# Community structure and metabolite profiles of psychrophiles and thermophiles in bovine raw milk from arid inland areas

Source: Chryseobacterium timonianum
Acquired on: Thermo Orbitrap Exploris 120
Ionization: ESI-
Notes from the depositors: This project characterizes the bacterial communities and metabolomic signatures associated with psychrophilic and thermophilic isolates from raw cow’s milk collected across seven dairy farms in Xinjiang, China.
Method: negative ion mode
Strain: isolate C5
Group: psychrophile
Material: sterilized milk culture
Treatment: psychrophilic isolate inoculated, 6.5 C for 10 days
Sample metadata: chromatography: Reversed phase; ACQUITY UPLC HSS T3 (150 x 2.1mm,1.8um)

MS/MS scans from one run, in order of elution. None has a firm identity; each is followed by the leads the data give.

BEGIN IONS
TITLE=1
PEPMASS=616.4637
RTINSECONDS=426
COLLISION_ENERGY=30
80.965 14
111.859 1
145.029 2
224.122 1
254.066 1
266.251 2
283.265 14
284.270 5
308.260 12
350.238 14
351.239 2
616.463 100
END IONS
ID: Likely formula C34H67NO6S ([M-H]-, ion C34H66NO6S-). Class: Fatty Acyls. (p = 0.89).
Peak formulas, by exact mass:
80.965 HO3S-
145.029 C9H5O2-
266.251 C17H32NO-
283.265 C18H35O2-
308.260 C19H34NO2-
350.238 C17H36NO4S-
616.463 precursor
Possible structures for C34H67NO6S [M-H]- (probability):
CC(C)CCCCCCCC=CCCC(O)CC(=O)NC(CS(=O)(=O)O)C(O)CCCCCCCCCCCC(C)C, p=6%
CCCCCCCCCC=CCCCCC(O)C(=O)NC(CS(=O)(=O)O)C(O)CCCCCCCCCCCCCC (in silico), p=4%
not listed, p=90%

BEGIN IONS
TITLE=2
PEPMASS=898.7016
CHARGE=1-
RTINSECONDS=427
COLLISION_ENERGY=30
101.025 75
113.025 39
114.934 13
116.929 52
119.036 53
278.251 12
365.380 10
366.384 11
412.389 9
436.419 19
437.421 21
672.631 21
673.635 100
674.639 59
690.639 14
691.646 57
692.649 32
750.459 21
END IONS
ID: Best ion formula, uncertain: C51H96NO11-. (p = 0.80).
Peak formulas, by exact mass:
101.025 C4H5O3-
113.025 C5H5O3-
119.036 C4H7O4-
278.251 C18H32NO-
365.380 C25H49O-
436.419 C28H54NO2-
672.631 C44H82NO3-
673.635 C41H85O6-
674.639 C48H82O-•
692.649 C48H84O2-•

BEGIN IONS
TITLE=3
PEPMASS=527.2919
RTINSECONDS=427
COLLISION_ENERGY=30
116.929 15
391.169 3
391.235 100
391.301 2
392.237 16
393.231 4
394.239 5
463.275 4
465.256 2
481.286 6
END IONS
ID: Tentative formulas, best first: C25H43N4O6S- (77% of fragment height).

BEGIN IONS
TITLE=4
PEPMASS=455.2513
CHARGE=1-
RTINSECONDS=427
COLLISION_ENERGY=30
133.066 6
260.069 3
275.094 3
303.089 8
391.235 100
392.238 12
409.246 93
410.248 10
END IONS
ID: Mass differences fit CH2O2 to 409.246, CH2O2 + H2O to 391.235.

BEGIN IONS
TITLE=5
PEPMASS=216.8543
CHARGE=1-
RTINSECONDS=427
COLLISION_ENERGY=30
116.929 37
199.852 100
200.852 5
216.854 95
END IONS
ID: Reads as inorganic or metal-containing ion. (p = 0.80)

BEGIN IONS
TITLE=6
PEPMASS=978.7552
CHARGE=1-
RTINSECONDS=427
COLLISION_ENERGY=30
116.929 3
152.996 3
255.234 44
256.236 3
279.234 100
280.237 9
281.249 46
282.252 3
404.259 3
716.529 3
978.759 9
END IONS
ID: Likely formula C57H106NO9P ([M-H]-, ion C57H105NO9P-). Class: Glycerophospholipids. (p = 0.99).
Peak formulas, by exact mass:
255.234 C16H31O2-
279.234 C18H31O2-
281.249 C18H33O2-
978.759 precursor
Possible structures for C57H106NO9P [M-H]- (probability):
CCCCCC=CCC=CCCCCCCCC(=O)OC(COC(=O)CCCCCCCCCCCCCCC)COP(=O)(O)OCCNC(=O)CCCCCCCCCC=CCCCCCC, p=19%
not listed, p=81%

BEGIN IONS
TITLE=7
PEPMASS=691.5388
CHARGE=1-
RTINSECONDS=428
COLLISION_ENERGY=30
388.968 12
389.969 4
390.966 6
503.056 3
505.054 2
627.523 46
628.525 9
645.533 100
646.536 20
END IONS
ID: Reads as inorganic or metal-containing ion. (p = 0.80)

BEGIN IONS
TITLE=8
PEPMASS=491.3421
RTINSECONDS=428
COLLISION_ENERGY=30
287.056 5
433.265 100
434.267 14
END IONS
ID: Tentative formulas, best first: C26H51O6S- (70% of fragment height). The spectrum may be mixed.

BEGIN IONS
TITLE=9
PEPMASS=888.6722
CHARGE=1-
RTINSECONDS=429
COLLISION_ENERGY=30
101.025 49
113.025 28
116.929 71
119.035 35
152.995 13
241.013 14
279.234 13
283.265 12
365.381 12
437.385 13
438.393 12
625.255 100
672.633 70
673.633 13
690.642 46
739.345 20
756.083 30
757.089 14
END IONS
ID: Best ion formula, uncertain: C50H95ClNO9-. (p = 0.88).
Peak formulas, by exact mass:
101.025 C4H5O3-
113.025 C5H5O3-
119.035 C4H7O4-
152.995 C4H6ClO4-
241.013 C7H10ClO7-
279.234 C18H31O2-
283.265 C18H35O2-
365.381 C25H49O-
672.633 C44H82NO3-
673.633 C48H81O-
690.642 C44H84NO4-

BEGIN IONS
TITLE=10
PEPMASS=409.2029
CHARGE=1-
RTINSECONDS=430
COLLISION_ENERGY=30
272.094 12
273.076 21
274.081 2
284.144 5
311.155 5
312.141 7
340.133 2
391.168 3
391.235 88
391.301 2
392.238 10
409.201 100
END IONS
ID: The ion is C25H29O5-. A better scan would help confirm this.

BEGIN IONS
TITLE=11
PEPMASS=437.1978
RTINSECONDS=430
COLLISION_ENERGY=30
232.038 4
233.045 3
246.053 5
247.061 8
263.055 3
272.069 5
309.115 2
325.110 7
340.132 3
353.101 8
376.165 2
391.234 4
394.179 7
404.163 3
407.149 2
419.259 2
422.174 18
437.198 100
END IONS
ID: Best ion formula, uncertain: C26H29O6-. (p = 0.81).
Peak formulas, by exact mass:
232.038 C12H8O5-•
246.053 C13H10O5-•
247.061 C13H11O5-
272.069 C15H12O5-•
309.115 C19H17O4-
325.110 C19H17O5-
340.132 C20H20O5-•
394.179 C24H26O5-•
404.163 C25H24O5-•
422.174 C25H26O6-•
437.198 precursor

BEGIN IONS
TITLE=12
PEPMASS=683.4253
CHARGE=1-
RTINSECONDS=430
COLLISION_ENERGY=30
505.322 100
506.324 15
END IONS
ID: Tentative formulas, best first: C34H59N4O10- (94% of fragment height).

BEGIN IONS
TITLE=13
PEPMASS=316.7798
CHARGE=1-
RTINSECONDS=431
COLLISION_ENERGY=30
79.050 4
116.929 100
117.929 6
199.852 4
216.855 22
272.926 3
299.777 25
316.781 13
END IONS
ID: Reads as inorganic or metal-containing ion. (p = 0.80)

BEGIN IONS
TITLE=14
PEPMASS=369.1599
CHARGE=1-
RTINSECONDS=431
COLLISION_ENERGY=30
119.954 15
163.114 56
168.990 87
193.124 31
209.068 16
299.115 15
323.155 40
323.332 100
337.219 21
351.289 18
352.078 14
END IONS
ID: Mass differences fit CH2O2 to 323.155.

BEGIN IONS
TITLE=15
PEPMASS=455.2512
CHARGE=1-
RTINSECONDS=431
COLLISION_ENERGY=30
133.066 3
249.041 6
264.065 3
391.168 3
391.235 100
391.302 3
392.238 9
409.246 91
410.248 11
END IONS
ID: Mass differences fit CH2O2 to 409.246, CH2O2 + H2O to 391.235.

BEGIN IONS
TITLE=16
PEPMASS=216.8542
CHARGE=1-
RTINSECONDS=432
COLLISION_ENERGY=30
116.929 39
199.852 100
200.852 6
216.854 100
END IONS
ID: Reads as inorganic or metal-containing ion. (p = 0.80)

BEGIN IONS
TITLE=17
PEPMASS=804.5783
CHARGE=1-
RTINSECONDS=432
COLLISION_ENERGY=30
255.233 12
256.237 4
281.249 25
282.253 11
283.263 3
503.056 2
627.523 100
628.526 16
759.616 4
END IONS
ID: Best ion formula, uncertain: C43H83NO10P-. (p = 0.64).
Peak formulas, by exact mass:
255.233 C16H31O2-
281.249 C18H33O2-
627.523 C37H71O7-

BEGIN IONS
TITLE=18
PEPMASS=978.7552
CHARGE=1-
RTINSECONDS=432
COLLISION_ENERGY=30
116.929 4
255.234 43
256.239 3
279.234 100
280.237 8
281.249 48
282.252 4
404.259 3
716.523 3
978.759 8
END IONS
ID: Likely formula C57H106NO9P ([M-H]-, ion C57H105NO9P-). Class: Glycerophospholipids. (p = 0.99).
Peak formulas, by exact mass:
255.234 C16H31O2-
279.234 C18H31O2-
281.249 C18H33O2-
978.759 precursor
Possible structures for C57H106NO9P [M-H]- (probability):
CCCCCC=CCC=CCCCCCCCC(=O)OC(COC(=O)CCCCCCCCCCCCCCC)COP(=O)(O)OCCNC(=O)CCCCCCCCCC=CCCCCCC, p=19%
not listed, p=81%

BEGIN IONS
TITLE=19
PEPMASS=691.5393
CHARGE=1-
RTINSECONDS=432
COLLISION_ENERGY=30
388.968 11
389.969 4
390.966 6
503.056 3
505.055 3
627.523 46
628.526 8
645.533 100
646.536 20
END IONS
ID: Reads as inorganic or metal-containing ion. (p = 0.80)

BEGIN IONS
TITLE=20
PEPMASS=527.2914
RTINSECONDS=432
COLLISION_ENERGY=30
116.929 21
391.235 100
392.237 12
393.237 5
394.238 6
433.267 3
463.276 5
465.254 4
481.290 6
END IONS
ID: Tentative formulas, best first: C25H43N4O6S- (76% of fragment height). The spectrum may be mixed.

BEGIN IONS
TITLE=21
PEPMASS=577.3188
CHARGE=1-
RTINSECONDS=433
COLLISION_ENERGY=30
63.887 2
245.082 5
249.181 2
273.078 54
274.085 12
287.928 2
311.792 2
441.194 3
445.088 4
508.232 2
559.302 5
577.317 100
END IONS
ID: Tentative formulas, best first: C35H45O7- (57% of fragment height). The first would be C35H46O7 as [M-H]-. If C35H45O7-: fragments: 441.194 C25H29O7-, 273.078 C15H13O5-, 245.082 C14H13O4-.

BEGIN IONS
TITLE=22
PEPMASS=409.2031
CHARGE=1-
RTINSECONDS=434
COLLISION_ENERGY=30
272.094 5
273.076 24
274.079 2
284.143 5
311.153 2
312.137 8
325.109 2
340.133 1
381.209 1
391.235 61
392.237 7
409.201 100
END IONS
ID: Best ion formula, uncertain: C25H29O5-.

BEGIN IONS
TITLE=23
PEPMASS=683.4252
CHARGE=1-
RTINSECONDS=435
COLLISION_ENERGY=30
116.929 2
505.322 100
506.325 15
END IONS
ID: Tentative formulas, best first: C34H59N4O10- (86% of fragment height).

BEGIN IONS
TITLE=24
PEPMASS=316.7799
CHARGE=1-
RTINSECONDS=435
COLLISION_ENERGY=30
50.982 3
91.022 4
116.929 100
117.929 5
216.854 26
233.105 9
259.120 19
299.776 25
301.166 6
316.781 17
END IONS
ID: Reads as inorganic or metal-containing ion. (p = 0.80)

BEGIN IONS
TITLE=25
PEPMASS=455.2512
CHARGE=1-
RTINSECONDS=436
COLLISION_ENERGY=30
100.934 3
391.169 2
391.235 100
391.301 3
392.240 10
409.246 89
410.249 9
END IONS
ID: Mass differences fit CH2O2 to 409.246, CH2O2 + H2O to 391.235.
